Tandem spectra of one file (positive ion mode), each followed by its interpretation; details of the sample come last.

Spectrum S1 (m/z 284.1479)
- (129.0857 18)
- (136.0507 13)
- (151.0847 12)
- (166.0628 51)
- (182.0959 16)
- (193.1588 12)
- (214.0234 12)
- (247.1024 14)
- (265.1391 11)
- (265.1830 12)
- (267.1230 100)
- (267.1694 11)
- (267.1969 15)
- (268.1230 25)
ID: Candidate ion formulas, none certain: C14H22NO5+ 0.63. If right, neutral C14H18O5, [M+NH4]+. Under C14H22NO5+: fragment formulas: 267.1230 C14H19O5+, 193.1588 C13H21O+, 182.0959 C13H12N+. Observed at 215 s.

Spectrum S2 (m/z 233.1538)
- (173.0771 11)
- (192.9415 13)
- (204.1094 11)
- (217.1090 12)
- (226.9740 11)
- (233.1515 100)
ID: Ion formula probably C15H21O2+. Observed at 287 s.

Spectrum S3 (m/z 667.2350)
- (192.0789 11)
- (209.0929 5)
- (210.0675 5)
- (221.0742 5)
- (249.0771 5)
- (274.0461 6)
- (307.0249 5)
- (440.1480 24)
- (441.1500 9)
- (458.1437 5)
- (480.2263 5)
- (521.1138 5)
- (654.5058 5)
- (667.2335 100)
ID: Ion formula probably C33H40NaO13+. Observed at 237 s.
Peaks:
- 667.2335 = C33H40NaO13+ (precursor)
- 458.1437 = C20H26O12+•
- 249.0771 = C13H13O5+
- 210.0675 = C14H10O2+•
- 209.0929 = C13H14NaO+
- 192.0789 = C11H12O3+•
Possible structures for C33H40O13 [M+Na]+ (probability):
- COc1cc(C2OCC3C(c4cc(OC)c(OC(CO)C(O)c5ccc(OC)c(O)c5OC)c(OC)c4)OCC23)cc(OC)c1O: 15%
- COc1cc(C(O)C(CO)Oc2c(OC)cc(C3OCC4C(c5cc(OC)c(O)c(OC)c5)OCC34)cc2OC)cc(OC)c1O: 5%
- something else: 80%

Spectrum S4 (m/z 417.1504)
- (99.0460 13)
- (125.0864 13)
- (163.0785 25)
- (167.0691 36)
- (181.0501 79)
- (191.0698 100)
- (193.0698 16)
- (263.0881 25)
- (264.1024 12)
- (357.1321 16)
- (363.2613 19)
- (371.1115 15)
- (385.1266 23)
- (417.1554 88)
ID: Ion formula probably C22H25O8+. A better scan would help confirm this. Observed at 245 s.
Peaks:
- 417.1554 = C22H25O8+ (precursor)
- 385.1266 = C21H21O7+ (CH4O lost)
- 371.1115 = C20H19O7+ (C2H6O lost)
- 357.1321 = C20H21O6+ (C2H4O2 lost)
- 193.0698 = C7H13O6+
- 191.0698 = C11H11O3+
- 181.0501 = C9H9O4+
- 167.0691 = C9H11O3+

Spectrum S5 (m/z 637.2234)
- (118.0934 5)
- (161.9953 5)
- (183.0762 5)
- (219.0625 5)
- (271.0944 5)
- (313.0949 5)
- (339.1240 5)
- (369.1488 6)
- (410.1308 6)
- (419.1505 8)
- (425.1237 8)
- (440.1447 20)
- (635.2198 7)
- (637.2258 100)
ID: Ion formula probably C32H38NaO12+. Observed at 238 s.
Peaks:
- 425.1237 = C23H21O8+
- 410.1308 = C21H23NaO7+•
- 219.0625 = C10H12NaO4+
Possible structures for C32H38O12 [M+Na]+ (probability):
- buddlenol C, COc1cc(C(O)C(CO)Oc2c(OC)cc(C3OCC4C(c5cc(OC)c(O)c(OC)c5)OCC34)cc2OC)ccc1O: 15%
- COc1ccc(C(O)C(CO)Oc2c(OC)cc(C3OCC4C(c5cc(OC)c(O)c(OC)c5)OCC34)cc2OC)cc1O: 7%
- COc1cc(C(O)C(CO)Oc2c(OC)cc(C3OC(c4cc(OC)c(O)c(OC)c4)C4COCC34)cc2OC)ccc1O: 6%
- COc1cc(C2OCC3C(c4cc(OC)c(OC(CO)C(O)c5cccc(O)c5OC)c(OC)c4)OCC23)cc(OC)c1O: 4%
- something else: 68%

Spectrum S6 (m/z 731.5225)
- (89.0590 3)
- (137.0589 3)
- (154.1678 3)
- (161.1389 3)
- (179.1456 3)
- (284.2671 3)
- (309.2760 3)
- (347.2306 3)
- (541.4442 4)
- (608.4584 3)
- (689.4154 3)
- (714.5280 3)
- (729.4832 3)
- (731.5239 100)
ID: Ion formula probably C38H76NaO11+. Another ion of the same compound would help confirm this. Observed at 469 s.

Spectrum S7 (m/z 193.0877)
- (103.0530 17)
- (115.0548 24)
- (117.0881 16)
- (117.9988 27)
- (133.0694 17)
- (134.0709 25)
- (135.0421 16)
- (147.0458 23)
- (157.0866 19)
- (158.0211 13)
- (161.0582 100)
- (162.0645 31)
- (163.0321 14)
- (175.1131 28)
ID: Mass differences fit C2H6O to 147.0458. Low-mass fragments fit 115.0548 C9H7+. Observed at 169 s.

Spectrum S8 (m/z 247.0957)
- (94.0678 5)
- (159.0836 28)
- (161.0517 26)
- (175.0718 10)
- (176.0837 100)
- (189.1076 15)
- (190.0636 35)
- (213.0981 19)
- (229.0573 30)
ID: Ion formula probably C14H15O4+. Observed at 216 s.
Peaks:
- 190.0636 = C11H10O3+•
- 176.0837 = C11H12O2+•
Possible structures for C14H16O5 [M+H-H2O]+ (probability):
- Infectopyrone, COc1cc(C(C)=CC(C)=CC(=O)O)oc(=O)c1C: 14%
- something else: 86%

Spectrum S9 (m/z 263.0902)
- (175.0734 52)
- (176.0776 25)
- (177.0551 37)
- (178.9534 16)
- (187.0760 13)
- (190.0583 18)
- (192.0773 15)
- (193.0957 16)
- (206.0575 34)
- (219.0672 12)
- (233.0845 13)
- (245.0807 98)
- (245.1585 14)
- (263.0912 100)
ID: Ion formula probably C14H15O5+. Observed at 240 s.

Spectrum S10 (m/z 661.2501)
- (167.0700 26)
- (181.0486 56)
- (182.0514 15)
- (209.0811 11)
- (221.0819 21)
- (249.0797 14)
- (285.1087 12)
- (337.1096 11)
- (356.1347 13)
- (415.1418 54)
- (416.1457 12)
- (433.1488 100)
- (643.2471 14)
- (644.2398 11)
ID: Ion formula probably C33H41O14+. Observed at 222 s.
Peaks:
- 433.1488 = C22H25O9+
- 415.1418 = C15H27O13+
- 221.0819 = C12H13O4+
- 209.0811 = C11H13O4+
- 181.0486 = C9H9O4+
- 167.0700 = C9H11O3+

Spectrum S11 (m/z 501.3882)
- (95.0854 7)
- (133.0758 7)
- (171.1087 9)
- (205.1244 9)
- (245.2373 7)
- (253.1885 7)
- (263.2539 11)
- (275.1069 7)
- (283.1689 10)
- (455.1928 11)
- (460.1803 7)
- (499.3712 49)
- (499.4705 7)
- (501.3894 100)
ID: Low-mass fragments fit 133.0758 C8H9N2+, 95.0854 C7H11+. Observed at 400 s.

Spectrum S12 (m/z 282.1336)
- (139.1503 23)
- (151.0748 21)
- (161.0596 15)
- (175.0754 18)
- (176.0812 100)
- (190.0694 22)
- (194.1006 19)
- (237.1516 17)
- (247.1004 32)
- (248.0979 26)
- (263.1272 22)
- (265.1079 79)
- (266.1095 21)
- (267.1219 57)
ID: Ion formula probably C14H20NO5+. Observed at 216 s.

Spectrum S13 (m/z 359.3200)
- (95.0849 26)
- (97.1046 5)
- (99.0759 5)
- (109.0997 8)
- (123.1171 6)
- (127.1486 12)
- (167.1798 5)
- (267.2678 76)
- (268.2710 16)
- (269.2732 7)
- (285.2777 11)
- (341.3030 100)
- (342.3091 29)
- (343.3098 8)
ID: Low-mass fragments fit 167.1798 C12H23+, 127.1486 C9H19+, 123.1171 C9H15+. Observed at 464 s.

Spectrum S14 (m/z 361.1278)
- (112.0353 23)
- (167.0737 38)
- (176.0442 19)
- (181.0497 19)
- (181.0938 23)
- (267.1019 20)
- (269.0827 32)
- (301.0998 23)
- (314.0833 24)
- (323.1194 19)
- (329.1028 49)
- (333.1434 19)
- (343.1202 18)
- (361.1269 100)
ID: C19H21O7+; most likely C19H20O7 as [M+H]+. No structure assigned. Observed at 220 s.

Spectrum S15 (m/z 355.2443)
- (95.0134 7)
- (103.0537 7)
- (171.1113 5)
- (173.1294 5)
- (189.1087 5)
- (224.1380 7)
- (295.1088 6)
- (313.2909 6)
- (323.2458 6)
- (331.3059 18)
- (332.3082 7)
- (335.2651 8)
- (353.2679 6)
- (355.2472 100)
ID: Low-mass fragments fit 103.0537 C8H7+, 95.0134 C5H3O2+. Observed at 378 s.

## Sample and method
Organism: Homo sapiens
Mass spectrometer: maXis
Study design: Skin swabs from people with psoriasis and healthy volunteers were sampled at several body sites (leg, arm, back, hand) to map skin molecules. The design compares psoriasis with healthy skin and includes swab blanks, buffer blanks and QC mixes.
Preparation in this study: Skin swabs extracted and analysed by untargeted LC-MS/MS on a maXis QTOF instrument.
Material: skin swab
Clinical group: healthy
Dataset: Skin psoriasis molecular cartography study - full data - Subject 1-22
Keywords: Skin, Psoriasis
MassIVE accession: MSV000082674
